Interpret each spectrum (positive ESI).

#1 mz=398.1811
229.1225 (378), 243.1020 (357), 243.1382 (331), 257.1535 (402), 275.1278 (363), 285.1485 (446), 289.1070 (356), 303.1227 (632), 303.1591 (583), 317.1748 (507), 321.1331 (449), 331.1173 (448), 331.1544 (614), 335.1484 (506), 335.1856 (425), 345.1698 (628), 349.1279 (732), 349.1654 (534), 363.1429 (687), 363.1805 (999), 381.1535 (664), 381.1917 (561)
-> C19H28NO8+; most likely C19H24O8 as [M+NH4]+. No structure assigned. Confidence 0.99. Elutes at 424 s.
Annotated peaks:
229.1225 = C15H17O2+
243.1382 = C16H19O2+
257.1535 = C17H21O2+
275.1278 = C16H19O4+
285.1485 = C18H21O3+
289.1070 = C16H17O5+
303.1227 = C17H19O5+
303.1591 = C18H23O4+
321.1331 = C17H21O6+
331.1173 = C18H19O6+
335.1484 = C18H23O6+
349.1279 = C18H21O7+

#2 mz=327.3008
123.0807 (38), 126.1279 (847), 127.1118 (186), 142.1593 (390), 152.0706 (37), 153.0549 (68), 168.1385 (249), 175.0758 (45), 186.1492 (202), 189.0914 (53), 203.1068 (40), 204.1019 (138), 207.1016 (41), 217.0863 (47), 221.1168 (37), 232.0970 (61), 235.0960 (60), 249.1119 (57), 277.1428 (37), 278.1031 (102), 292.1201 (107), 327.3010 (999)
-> C19H39N2O2+; most likely C19H38N2O2 as [M+H]+. No structure assigned. Confidence 0.83. Elutes at 430 s.
Annotated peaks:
123.0807 = C8H11O+
126.1279 = C8H16N+
127.1118 = C8H15O+
142.1593 = C9H20N+
168.1385 = C10H18NO+
186.1492 = C10H20NO2+
327.3010 = precursor

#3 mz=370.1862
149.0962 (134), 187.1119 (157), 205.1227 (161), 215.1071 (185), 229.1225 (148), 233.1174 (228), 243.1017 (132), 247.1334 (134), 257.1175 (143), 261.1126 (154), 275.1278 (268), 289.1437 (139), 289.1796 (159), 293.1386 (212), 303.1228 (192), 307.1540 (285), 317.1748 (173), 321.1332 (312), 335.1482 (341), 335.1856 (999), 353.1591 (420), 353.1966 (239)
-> C18H28NO7+; most likely C18H24O7 as [M+NH4]+. No structure assigned. Confidence 0.95. Elutes at 440 s.
Annotated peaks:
149.0962 = C10H13O+
187.1119 = C13H15O+
205.1227 = C13H17O2+
229.1225 = C15H17O2+
233.1174 = C14H17O3+
243.1017 = C15H15O3+
247.1334 = C15H19O3+
257.1175 = C16H17O3+
261.1126 = C15H17O4+
275.1278 = C16H19O4+
289.1437 = C17H21O4+
293.1386 = C16H21O5+
303.1228 = C17H19O5+
307.1540 = C17H23O5+
321.1332 = C17H21O6+
353.1591 = C18H25O7+

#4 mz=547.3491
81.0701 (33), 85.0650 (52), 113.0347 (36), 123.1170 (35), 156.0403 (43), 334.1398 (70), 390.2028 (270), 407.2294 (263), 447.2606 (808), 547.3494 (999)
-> Best ion formula, uncertain: C29H47N4O6+. Confidence 0.55. Elutes at 453 s.
Structure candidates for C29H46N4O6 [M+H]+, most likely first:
Glidobactin B, CCCCCC=CCCC=CC=CC(=O)NC(C(=O)NC1CC(O)CCNC(=O)C=CC(C)NC1=O)C(C)O (0.29)
not listed (0.71)
Annotated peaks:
81.0701 = C6H9+
85.0650 = C5H9O+
113.0347 = C4H5N2O2+
123.1170 = C9H15+
156.0403 = C5H6N3O3+
334.1398 = C16H20N3O5+
390.2028 = C20H28N3O5+
407.2294 = C20H31N4O5+
447.2606 = C23H35N4O5+
547.3494 = precursor

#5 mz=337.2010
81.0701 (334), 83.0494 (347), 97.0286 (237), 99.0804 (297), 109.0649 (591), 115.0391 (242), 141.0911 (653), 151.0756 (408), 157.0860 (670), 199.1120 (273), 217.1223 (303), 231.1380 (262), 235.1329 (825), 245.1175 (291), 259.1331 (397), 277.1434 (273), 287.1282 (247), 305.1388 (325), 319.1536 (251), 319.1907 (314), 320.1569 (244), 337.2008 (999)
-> Best ion formula, uncertain: C19H29O5+. Confidence 0.87. Elutes at 475 s.
Annotated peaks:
81.0701 = C6H9+
83.0494 = C5H7O+
97.0286 = C5H5O2+
99.0804 = C6H11O+
109.0649 = C7H9O+
115.0391 = C5H7O3+
141.0911 = C8H13O2+
151.0756 = C9H11O2+
157.0860 = C8H13O3+
217.1223 = C14H17O2+
231.1380 = C15H19O2+
235.1329 = C14H19O3+
259.1331 = C16H19O3+
277.1434 = C16H21O4+
319.1907 = C19H27O4+
337.2008 = precursor

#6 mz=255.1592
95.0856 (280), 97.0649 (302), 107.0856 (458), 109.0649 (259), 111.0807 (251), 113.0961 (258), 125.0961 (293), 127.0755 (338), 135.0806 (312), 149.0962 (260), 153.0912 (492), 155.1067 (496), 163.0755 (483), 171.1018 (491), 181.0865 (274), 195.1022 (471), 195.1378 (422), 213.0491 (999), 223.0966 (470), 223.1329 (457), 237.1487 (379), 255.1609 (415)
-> C14H23O4+; most likely C14H22O4 as [M+H]+. No structure assigned. Confidence 0.85. Elutes at 475 s.
Annotated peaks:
95.0856 = C7H11+
97.0649 = C6H9O+
107.0856 = C8H11+
109.0649 = C7H9O+
111.0807 = C7H11O+
113.0961 = C7H13O+
125.0961 = C8H13O+
127.0755 = C7H11O2+
135.0806 = C9H11O+
149.0962 = C10H13O+
153.0912 = C9H13O2+
155.1067 = C9H15O2+
171.1018 = C9H15O3+
181.0865 = C10H13O3+
195.1022 = C11H15O3+
195.1378 = C12H19O2+
223.1329 = C13H19O3+
237.1487 = C14H21O3+
255.1609 = precursor

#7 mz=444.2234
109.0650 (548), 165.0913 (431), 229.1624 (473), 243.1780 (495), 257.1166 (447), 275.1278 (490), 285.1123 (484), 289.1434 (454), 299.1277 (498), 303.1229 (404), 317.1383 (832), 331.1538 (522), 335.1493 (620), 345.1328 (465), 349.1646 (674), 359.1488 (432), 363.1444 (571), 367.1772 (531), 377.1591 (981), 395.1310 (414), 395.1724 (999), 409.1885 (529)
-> C21H34NO9+; most likely C21H30O9 as [M+NH4]+. No structure assigned. Confidence 0.94. Elutes at 478 s.
Annotated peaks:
109.0650 = C7H9O+
165.0913 = C10H13O2+
299.1277 = C18H19O4+
317.1383 = C18H21O5+
331.1538 = C19H23O5+
335.1493 = C18H23O6+
345.1328 = C19H21O6+
349.1646 = C19H25O6+
359.1488 = C20H23O6+
363.1444 = C19H23O7+
377.1591 = C20H25O7+

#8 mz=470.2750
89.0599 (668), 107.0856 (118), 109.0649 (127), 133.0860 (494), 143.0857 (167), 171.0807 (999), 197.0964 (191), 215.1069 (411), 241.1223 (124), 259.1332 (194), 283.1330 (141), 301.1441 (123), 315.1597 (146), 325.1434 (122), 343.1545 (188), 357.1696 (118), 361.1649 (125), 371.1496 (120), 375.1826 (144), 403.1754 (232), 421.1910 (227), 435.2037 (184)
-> Best ion formula, uncertain: C24H40NO8+. Confidence 0.88. Elutes at 490 s.
Annotated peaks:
89.0599 = C4H9O2+
107.0856 = C8H11+
109.0649 = C7H9O+
133.0860 = C6H13O3+
143.0857 = C11H11+
171.0807 = C12H11O+
197.0964 = C14H13O+
215.1069 = C14H15O2+
241.1223 = C16H17O2+
357.1696 = C21H25O5+

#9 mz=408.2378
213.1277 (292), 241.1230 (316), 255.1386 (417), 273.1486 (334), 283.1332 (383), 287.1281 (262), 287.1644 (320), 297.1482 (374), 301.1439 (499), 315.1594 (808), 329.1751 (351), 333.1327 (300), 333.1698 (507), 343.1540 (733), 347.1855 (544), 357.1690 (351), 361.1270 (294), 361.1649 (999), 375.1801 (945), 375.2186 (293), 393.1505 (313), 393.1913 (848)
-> Best ion formula, uncertain: C22H34NO6+. Much of the strong signal is not assigned to this ion. Elutes at 494 s.

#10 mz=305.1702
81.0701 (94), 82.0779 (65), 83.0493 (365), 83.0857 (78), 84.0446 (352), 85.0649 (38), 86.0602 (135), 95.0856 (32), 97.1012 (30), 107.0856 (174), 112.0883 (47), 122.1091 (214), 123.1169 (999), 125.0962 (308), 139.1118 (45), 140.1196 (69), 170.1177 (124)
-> Ranked ion formulas (unconfirmed): C13H25N2O6+ (score 0.68, explains 98%). If right, neutral C13H24N2O6, [M+H]+. Under C13H25N2O6+: peaks explained: 170.1177 C9H16NO2+, 139.1118 C9H15O+, 125.0962 C8H13O+, 123.1169 C9H15+, 107.0856 C8H11+, 86.0602 C4H8NO+, 84.0446 C4H6NO+, 83.0857 C6H11+, 83.0493 C5H7O+, 81.0701 C6H9+. Elutes at 498 s.

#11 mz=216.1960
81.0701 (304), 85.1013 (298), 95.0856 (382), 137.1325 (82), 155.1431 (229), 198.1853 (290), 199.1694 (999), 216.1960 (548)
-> Tentatively NAE 10:0, CCCCCCCCCC(=O)NCCO or a related isomer (C12H25NO2, [M+H]+). Confidence 0.50. Elutes at 499 s.
Structure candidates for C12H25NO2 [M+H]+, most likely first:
NAE 10:0, CCCCCCCCCC(=O)NCCO (0.39)
2-aminoethyl decanoate, CCCCCCCCCC(=O)OCCN (0.07)
not listed (0.54)
Annotated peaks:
81.0701 = C6H9+
85.1013 = C6H13+
95.0856 = C7H11+
137.1325 = C10H17+
155.1431 = C10H19O+
198.1853 = C12H24NO+
199.1694 = C12H23O2+
216.1960 = precursor

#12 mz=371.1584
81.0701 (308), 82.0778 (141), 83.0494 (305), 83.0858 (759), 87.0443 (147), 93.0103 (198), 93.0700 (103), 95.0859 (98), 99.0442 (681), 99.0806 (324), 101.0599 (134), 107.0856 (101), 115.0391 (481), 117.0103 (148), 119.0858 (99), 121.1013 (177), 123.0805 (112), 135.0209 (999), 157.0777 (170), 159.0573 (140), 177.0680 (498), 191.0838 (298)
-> Low-mass fragments fit 123.0805 C8H11O+, 121.1013 C9H13+, 119.0858 C9H11+, 115.0391 C5H7O3+, 107.0856 C8H11+, 101.0599 C5H9O2+, 99.0806 C6H11O+, 99.0442 C5H7O2+, 95.0859 C7H11+, 93.0700 C7H9+, 87.0443 C4H7O2+, 83.0858 C6H11+, 83.0494 C5H7O+, 81.0701 C6H9+. Elutes at 500 s.

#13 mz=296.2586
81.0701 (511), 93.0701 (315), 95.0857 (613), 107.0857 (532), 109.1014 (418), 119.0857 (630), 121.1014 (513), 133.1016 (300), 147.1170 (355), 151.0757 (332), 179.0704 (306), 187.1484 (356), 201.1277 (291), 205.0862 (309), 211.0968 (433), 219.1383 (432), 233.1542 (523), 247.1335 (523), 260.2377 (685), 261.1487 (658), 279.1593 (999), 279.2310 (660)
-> Best ion formula, uncertain: C18H34NO2+. Elutes at 517 s.

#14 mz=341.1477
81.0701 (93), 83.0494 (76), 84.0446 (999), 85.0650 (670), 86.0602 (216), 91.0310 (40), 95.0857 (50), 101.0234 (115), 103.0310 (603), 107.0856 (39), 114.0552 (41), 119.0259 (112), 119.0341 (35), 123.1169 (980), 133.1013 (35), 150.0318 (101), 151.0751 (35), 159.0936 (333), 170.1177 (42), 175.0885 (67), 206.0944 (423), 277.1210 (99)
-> Low-mass fragments fit 123.1169 C9H15+, 101.0234 C4H5O3+, 95.0857 C7H11+, 86.0602 C4H8NO+, 85.0650 C5H9O+, 84.0446 C4H6NO+, 83.0494 C5H7O+, 81.0701 C6H9+. Often a marker: 84.0446 (glutamate or glutamine fragment); isomers are possible. Elutes at 525 s.

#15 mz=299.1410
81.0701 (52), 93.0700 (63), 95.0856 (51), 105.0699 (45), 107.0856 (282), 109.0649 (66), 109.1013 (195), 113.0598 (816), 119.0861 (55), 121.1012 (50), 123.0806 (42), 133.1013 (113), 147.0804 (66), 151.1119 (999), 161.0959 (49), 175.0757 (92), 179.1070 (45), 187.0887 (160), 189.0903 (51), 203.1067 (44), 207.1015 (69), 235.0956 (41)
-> Ranked ion formulas (unconfirmed): C15H24O4P+ (score 0.71, explains 97%). If right, neutral C15H23O4P, [M+H]+. Under C15H24O4P+: peaks explained: 161.0959 C11H13O+, 151.1119 C10H15O+, 147.0804 C10H11O+, 133.1013 C10H13+, 123.0806 C8H11O+, 121.1012 C9H13+, 119.0861 C9H11+, 109.1013 C8H13+, 109.0649 C7H9O+, 107.0856 C8H11+, 105.0699 C8H9+, 95.0856 C7H11+, 93.0700 C7H9+, 81.0701 C6H9+. Elutes at 537 s.

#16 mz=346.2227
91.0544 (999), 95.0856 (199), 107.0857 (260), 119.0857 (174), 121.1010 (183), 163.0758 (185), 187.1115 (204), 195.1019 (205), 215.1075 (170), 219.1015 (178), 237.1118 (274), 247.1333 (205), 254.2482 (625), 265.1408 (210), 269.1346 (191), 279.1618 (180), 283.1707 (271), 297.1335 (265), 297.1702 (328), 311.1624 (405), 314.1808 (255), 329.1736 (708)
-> Best ion formula, uncertain: C17H32NO6+. This ion alone may not settle the call. Confidence 0.81. Elutes at 539 s.
Annotated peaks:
91.0544 = C7H7+
95.0856 = C7H11+
107.0857 = C8H11+
119.0857 = C9H11+
121.1010 = C9H13+
163.0758 = C10H11O2+
187.1115 = C13H15O+
215.1075 = C14H15O2+
247.1333 = C15H19O3+
297.1702 = C16H25O5+

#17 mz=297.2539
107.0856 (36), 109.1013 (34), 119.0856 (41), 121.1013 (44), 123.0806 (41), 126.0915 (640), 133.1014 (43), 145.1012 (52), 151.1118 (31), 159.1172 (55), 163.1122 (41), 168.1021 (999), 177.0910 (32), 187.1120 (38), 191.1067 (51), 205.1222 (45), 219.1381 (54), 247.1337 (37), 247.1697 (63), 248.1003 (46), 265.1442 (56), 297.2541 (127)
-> C17H33N2O2+; most likely C17H32N2O2 as [M+H]+. No structure assigned. Confidence 0.89. Elutes at 542 s.
Annotated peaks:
119.0856 = C9H11+
121.1013 = C9H13+
123.0806 = C8H11O+
126.0915 = C7H12NO+
133.1014 = C10H13+
145.1012 = C11H13+
159.1172 = C12H15+
163.1122 = C11H15O+
168.1021 = C9H14NO2+
297.2541 = precursor

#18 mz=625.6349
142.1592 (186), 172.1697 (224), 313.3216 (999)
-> Best ion formula, uncertain: C38H81N4O2+. Confidence 0.69. Elutes at 546 s.
Annotated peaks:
142.1592 = C9H20N+
172.1697 = C10H22NO+
313.3216 = C19H41N2O+

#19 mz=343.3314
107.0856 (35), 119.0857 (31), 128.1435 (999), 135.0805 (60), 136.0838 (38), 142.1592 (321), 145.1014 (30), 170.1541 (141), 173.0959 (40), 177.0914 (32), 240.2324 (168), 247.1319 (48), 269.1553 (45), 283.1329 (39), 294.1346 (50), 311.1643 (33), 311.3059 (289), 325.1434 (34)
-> Ranked ion formulas (unconfirmed): C20H43N2O2+ (score 0.20, explains 76%). Precursor loses CH4O to 311.3059. Low-mass fragments fit 170.1541 C10H20NO+, 142.1592 C9H20N+, 135.0805 C9H11O+, 128.1435 C8H18N+. Elutes at 546 s.

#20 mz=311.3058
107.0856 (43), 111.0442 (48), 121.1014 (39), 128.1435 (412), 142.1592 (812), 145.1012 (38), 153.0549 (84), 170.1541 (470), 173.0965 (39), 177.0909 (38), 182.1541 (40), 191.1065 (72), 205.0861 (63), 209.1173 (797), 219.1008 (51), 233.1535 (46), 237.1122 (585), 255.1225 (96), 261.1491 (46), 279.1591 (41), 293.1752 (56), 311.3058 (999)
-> Best ion formula, uncertain: C19H39N2O+. This ion alone may not settle the call. Confidence 0.68. Elutes at 546 s.
Annotated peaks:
107.0856 = C8H11+
121.1014 = C9H13+
128.1435 = C8H18N+
142.1592 = C9H20N+
145.1012 = C11H13+
170.1541 = C10H20NO+
182.1541 = C11H20NO+
311.3058 = precursor

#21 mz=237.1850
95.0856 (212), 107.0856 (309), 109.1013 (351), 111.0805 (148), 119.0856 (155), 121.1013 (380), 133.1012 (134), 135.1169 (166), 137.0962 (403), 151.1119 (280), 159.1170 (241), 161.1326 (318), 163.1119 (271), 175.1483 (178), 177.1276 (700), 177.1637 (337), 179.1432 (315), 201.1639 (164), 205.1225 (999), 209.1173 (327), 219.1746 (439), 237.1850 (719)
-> Ion formula C15H25O2+; adduct and structure open. Confidence 1.00. Elutes at 550 s.
Annotated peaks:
95.0856 = C7H11+
107.0856 = C8H11+
109.1013 = C8H13+
111.0805 = C7H11O+
119.0856 = C9H11+
121.1013 = C9H13+
133.1012 = C10H13+
135.1169 = C10H15+
137.0962 = C9H13O+
151.1119 = C10H15O+
159.1170 = C12H15+
161.1326 = C12H17+
163.1119 = C11H15O+
175.1483 = C13H19+
177.1276 = C12H17O+
177.1637 = C13H21+
179.1432 = C12H19O+
201.1639 = C15H21+
219.1746 = C15H23O+
237.1850 = precursor

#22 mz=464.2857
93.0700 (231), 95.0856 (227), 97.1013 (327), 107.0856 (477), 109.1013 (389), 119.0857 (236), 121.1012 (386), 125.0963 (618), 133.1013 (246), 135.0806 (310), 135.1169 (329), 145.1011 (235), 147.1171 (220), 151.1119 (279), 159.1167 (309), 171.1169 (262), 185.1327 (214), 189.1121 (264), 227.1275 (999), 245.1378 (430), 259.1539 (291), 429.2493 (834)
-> Best ion formula, uncertain: C22H42NO9+. Elutes at 554 s.
Annotated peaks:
93.0700 = C7H9+
95.0856 = C7H11+
97.1013 = C7H13+
107.0856 = C8H11+
109.1013 = C8H13+
119.0857 = C9H11+
121.1012 = C9H13+
125.0963 = C8H13O+
133.1013 = C10H13+
135.0806 = C9H11O+
135.1169 = C10H15+
145.1011 = C11H13+
147.1171 = C11H15+
151.1119 = C10H15O+
159.1167 = C12H15+
171.1169 = C13H15+
185.1327 = C14H17+
189.1121 = C9H17O4+
227.1275 = C12H19O4+
245.1378 = C12H21O5+
259.1539 = C13H23O5+
429.2493 = C22H37O8+

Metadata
Source given for the study: Ocean Environmental Samples
Instrument: Q Exactive
Sample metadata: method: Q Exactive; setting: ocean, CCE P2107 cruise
Title: 220420 CCEP2107JA EnvMetabOrbi
Keywords: Ocean
